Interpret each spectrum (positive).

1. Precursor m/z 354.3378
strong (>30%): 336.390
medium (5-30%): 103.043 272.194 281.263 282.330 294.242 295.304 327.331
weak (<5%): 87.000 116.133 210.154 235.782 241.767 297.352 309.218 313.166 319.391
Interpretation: The ion is C22H44NO2+. A better scan would help confirm this. Much of the strong signal is not assigned to this ion. tR 1588 s.

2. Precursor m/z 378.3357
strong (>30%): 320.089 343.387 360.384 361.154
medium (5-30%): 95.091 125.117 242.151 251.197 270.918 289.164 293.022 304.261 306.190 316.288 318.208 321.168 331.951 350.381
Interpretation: Tentative composition C22H45NNaO2+. This ion alone may not settle the call. Much of the strong signal is not assigned to this ion. tR 1592 s.

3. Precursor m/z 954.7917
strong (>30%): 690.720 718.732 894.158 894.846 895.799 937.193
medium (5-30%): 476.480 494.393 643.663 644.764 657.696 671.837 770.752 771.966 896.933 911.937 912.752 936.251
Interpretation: Tentative composition C56H109NO8P+. This ion alone may not settle the call. tR 1601 s.

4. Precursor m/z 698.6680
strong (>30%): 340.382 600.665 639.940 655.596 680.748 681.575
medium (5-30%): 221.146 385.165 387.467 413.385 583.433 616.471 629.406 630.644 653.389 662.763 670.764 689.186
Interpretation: Tentative composition C43H88NO5+. A better scan would help confirm this. tR 1602 s.

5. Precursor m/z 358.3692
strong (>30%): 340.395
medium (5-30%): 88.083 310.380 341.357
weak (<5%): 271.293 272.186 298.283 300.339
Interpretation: Tentative composition C22H48NO2+. tR 1603 s.

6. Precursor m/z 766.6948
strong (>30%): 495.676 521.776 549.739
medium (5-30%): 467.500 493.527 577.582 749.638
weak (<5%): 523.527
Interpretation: The ion is C47H92NO6+. A better scan would help confirm this. Much of the strong signal is not assigned to this ion. tR 1604 s.

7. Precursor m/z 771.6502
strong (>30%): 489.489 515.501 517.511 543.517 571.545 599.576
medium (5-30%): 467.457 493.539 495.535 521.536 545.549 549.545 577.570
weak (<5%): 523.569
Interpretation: Tentative composition C47H88NaO6+. This ion alone may not settle the call. tR 1606 s.

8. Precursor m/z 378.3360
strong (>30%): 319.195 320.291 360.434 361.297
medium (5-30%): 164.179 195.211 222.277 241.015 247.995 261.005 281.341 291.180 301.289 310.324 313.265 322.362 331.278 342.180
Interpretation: The ion is C22H45NNaO2+. This ion alone may not settle the call. Much of the strong signal is not assigned to this ion. tR 1618 s.

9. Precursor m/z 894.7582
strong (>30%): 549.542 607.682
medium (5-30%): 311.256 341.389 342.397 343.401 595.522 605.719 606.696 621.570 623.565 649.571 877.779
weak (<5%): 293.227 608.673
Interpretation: Tentative composition C57H100NO6+. tR 1621 s.

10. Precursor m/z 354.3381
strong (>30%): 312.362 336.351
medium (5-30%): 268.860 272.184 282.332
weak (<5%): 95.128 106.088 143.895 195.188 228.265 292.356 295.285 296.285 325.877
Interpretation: Tentative composition C22H44NO2+. A better scan would help confirm this. Much of the strong signal is not assigned to this ion. tR 1622 s.

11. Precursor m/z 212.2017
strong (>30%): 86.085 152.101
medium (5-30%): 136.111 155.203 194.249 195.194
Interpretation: Tentative composition C13H26NO+. Much of the strong signal is not assigned to this ion. tR 1623 s.

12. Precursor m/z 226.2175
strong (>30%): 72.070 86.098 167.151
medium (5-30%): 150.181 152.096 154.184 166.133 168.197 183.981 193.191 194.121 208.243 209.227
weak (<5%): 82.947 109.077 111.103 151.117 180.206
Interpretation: Tentative composition C14H28NO+. Much of the strong signal is not assigned to this ion. tR 1626 s.

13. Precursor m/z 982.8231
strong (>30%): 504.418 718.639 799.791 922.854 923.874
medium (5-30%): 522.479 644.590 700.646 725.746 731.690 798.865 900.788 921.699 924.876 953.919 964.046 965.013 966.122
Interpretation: The ion is C58H113NO8P+. This ion alone may not settle the call. tR 1627 s.

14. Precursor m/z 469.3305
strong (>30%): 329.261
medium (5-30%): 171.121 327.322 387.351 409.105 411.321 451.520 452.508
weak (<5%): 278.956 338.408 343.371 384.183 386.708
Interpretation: Tentative composition C28H46NaO4+. A better scan would help confirm this. Much of the strong signal is not assigned to this ion. tR 1629 s.

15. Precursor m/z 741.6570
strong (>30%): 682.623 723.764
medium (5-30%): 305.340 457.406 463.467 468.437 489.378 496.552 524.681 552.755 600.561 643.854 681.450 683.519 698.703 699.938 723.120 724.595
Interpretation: Tentative composition C44H89N2O4S+. This ion alone may not settle the call. tR 1631 s.

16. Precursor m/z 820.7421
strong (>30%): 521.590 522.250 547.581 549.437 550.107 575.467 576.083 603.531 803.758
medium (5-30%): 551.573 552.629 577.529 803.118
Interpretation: Tentative composition C51H98NO6+. Much of the strong signal is not assigned to this ion. tR 1635 s.

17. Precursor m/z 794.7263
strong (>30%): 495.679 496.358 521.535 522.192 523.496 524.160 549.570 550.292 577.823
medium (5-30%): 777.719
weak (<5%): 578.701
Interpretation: Tentative composition C49H96NO6+. Much of the strong signal is not assigned to this ion. tR 1636 s.

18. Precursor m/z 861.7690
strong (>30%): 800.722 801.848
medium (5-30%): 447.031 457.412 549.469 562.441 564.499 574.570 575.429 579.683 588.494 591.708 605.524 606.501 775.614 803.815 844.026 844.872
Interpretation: Tentative composition C53H101N2O6+. This ion alone may not settle the call. tR 1640 s.

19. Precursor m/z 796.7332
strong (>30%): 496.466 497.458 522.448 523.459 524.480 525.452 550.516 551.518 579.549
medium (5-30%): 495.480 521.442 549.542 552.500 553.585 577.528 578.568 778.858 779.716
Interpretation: Tentative composition C49H96NO6+. What was isolated is the M+2 isotope of that ion. tR 1641 s.

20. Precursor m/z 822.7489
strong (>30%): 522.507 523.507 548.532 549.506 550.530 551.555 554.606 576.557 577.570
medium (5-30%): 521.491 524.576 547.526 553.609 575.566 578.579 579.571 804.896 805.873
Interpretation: Tentative composition C51H98NO6+. What was isolated is the M+2 isotope of that ion. tR 1641 s.

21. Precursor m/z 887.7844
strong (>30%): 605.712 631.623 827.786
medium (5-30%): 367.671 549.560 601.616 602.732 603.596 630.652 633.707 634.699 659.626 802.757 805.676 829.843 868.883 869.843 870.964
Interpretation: Tentative composition C55H103N2O6+. This ion alone may not settle the call. tR 1642 s.

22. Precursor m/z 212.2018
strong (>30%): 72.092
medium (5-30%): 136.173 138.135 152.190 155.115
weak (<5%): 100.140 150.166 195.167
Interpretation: Tentative composition C13H26NO+. Much of the strong signal is not assigned to this ion. tR 1645 s.

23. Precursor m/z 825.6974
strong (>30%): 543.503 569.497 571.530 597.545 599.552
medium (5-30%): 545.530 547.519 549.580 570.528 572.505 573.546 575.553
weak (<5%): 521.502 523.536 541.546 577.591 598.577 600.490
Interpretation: The ion is C51H94NaO6+. A better scan would help confirm this. tR 1648 s.

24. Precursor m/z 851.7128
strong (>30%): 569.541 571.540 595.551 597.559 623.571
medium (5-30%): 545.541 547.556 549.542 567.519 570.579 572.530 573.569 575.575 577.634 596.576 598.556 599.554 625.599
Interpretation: The ion is C53H96NaO6+. A better scan would help confirm this. tR 1650 s.

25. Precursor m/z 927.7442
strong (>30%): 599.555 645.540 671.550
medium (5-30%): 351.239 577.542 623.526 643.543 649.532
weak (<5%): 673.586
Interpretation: The ion is C59H100NaO6+. A better scan would help confirm this. tR 1652 s.

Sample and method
Source: Homo sapiens
Instrument: LTQ Orbitrap Velos
Time: 48 h
Material: cells
Strain: HEK293T
Treatment: viral protein orf7a plasmid
Title: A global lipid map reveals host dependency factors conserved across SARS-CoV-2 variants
